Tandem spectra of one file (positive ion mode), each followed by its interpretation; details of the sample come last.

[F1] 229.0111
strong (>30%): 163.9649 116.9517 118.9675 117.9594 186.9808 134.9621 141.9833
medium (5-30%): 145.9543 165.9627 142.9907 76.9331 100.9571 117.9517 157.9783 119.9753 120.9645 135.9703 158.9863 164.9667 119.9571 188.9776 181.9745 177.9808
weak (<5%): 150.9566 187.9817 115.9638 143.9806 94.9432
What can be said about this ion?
Likely inorganic or metal-containing ion. Confidence 0.80. It comes off at 11.6 min.

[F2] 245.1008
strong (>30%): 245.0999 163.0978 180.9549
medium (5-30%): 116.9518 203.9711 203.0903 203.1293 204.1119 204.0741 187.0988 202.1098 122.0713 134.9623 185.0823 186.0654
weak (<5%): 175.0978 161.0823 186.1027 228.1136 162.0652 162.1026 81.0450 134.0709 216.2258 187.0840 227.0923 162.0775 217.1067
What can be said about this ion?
Losses from the precursor: C2H2O to 203.0903. By mass alone: 163.0978 C8H11N4+, 162.1026 C9H12N3+, 161.0823 C8H9N4+, 134.0709 C7H8N3+, 122.0713 C6H8N3+, 81.0450 C4H5N2+. It comes off at 11.7 min.

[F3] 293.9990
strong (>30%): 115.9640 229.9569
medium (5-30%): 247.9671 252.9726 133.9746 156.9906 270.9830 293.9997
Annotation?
Likely inorganic or metal-containing ion. Confidence 0.80. It comes off at 11.6 min.

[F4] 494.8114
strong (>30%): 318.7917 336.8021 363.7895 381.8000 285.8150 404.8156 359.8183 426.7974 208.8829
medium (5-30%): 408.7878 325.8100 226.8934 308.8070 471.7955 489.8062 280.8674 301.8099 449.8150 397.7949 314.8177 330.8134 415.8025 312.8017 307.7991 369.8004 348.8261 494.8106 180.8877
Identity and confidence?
Likely inorganic or metal-containing ion. Confidence 0.80. It comes off at 11.7 min.

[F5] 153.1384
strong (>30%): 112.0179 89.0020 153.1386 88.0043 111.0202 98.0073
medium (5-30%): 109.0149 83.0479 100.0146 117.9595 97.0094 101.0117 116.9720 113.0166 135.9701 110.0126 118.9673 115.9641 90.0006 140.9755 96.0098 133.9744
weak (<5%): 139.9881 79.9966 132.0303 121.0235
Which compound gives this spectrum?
Tentative composition C9H17N2+. Another ion of the same compound would help confirm this. Much of the strong signal is not assigned to this ion. It comes off at 11.6 min.

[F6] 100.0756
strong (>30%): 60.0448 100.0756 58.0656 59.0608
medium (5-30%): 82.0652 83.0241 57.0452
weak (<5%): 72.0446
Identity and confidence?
Ion C5H10NO+, likely [M+H]+ of C5H9NO; structure open. Confidence 0.86. It comes off at 11.7 min.
Assigned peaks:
- m/z 100.0756 C5H10NO+ (precursor)
- m/z 82.0652 C5H8N+ (H2O lost)
- m/z 72.0446 C3H6NO+ (C2H4 lost)
- m/z 60.0448 C2H6NO+ (C3H4 lost)
- m/z 58.0656 C3H8N+ (C2H2O lost)
Structure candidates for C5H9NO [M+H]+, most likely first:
- N-[(Z)-prop-1-enyl]acetamide, CC=CNC(C)=O, p=7%
- N-prop-1-en-2-ylacetamide, C=C(C)NC(C)=O, p=5%
- other, p=88%

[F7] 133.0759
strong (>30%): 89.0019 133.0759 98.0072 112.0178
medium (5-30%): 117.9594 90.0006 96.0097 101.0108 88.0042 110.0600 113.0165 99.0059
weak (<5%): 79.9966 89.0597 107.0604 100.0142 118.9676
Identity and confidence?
Ion formula C8H9N2+; adduct and structure open. Possibly formed in the source. Much of the strong signal is not assigned to this ion. It comes off at 11.7 min.

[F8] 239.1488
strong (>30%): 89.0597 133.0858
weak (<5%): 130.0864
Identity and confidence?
[M+H]+ of C10H22O6, probably pentaethylene glycol, OCCOCCOCCOCCOCCO. Likely class: Organooxygen compounds. Confidence 0.89. It comes off at 11.7 min.
Assigned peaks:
- m/z 133.0858 C6H13O3+ from *CCOCCOCCO
- m/z 89.0597 C4H9O2+ from *CCOCCO
Structure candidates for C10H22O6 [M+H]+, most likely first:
- pentaethylene glycol, OCCOCCOCCOCCOCCO, p=89%
- other, p=11%

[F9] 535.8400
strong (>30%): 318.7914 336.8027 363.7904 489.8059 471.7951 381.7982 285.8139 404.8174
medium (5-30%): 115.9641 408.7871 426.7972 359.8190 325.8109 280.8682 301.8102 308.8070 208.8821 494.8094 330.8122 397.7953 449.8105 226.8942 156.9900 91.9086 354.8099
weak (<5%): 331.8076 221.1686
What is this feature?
Likely inorganic or metal-containing ion. Confidence 0.80. It comes off at 11.7 min.

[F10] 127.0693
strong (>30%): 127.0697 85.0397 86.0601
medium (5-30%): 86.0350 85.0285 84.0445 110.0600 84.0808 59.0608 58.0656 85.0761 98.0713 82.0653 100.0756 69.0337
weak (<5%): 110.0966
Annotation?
Unassigned. It comes off at 11.7 min.

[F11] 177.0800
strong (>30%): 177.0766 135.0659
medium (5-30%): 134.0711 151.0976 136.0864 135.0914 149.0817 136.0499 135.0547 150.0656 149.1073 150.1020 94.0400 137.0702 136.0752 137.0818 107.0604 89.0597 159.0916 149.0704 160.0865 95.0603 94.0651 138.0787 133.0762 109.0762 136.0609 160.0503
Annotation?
Unassigned. It comes off at 11.7 min.

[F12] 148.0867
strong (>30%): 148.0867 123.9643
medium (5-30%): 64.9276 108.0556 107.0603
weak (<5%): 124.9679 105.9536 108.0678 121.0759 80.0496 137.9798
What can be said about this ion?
Tentative composition C8H10N3+. Possibly formed in the source. It comes off at 11.7 min.

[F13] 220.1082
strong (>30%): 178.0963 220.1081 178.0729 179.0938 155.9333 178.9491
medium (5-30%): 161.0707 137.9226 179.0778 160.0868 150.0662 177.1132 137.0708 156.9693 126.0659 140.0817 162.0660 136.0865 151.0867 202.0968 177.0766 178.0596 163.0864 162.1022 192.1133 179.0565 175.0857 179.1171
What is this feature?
Tentative composition C11H14N3O2+. Confidence 0.53. It comes off at 11.7 min.
Assigned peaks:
- m/z 220.1081 C11H14N3O2+ (precursor)
- m/z 202.0968 C11H12N3O+ (H2O lost)
- m/z 192.1133 C10H14N3O+ (CO lost)
- m/z 179.0938 C10H13NO2+•
- m/z 178.0729 C9H10N2O2+•
- m/z 175.0857 C10H11N2O+ (CH3NO lost)
- m/z 163.0864 C9H11N2O+ (C2H3NO lost)
- m/z 162.1022 C9H12N3+ (C2H2O2 lost)
- m/z 162.0660 C8H8N3O+ (C3H6O lost)
- m/z 161.0707 C9H9N2O+ (C2H5NO lost)
- m/z 160.0868 C9H10N3+ (C2H4O2 lost)
- m/z 151.0867 C8H11N2O+ (C3H3NO lost)
- m/z 150.0662 C7H8N3O+ (C4H6O lost)
- m/z 140.0817 C6H10N3O+ (C5H4O lost)
- m/z 137.0708 C7H9N2O+ (C4H5NO lost)
- m/z 136.0865 C7H10N3+ (C4H4O2 lost)
- m/z 126.0659 C5H8N3O+ (C6H6O lost)

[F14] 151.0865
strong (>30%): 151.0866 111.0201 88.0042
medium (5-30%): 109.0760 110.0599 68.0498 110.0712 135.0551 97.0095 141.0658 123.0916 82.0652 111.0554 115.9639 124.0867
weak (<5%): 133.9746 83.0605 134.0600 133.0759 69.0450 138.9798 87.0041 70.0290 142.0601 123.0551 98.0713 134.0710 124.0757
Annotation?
Tentative composition C8H11N2O+. It comes off at 11.7 min.

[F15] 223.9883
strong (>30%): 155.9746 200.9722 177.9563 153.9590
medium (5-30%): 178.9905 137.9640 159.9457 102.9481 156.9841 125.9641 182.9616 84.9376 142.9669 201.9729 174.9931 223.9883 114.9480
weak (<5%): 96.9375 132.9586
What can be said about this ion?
Likely inorganic or metal-containing ion. Confidence 0.80. It comes off at 11.7 min.

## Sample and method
Species: Mus musculus
Acquired on: Q Exactive
Preparation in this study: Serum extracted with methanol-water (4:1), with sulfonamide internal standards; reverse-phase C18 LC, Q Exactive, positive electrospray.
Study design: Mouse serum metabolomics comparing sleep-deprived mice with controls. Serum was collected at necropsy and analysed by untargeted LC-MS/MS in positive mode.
Treatment: control (no sleep deprivation)
Strain: C57BL/6N
Extract: methanol-water (4:1)
Health: healthy
Material: serum
Method: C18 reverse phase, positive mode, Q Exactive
Title: ONR Primary - plasma
